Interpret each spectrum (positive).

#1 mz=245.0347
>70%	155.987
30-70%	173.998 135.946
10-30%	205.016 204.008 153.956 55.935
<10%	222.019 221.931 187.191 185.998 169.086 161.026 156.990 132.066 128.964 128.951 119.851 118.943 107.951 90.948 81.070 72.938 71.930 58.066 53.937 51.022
Likely iron adduct ion: FeC8H15NO4+. Retention time: 0.5 min.

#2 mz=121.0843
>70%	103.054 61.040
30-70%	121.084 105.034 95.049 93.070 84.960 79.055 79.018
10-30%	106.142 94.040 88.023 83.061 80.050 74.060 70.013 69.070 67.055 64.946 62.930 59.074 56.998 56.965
Composition C8H10N+; not identified further. What was isolated is the M+1 isotope of that ion. Retention time: 0.6 min.

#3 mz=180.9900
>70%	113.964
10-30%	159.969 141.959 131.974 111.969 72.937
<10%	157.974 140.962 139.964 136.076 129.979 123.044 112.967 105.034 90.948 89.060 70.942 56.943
Likely inorganic or metal-containing ion. Retention time: 0.6 min.

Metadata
Organism: Mus musculus
Acquired on: Q Exactive
Study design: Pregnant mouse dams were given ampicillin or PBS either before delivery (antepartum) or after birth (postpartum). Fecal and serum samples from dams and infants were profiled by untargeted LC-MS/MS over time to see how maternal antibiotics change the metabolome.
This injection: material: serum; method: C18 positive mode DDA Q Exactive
Title: Maternal Infant Mouse Antibiotics
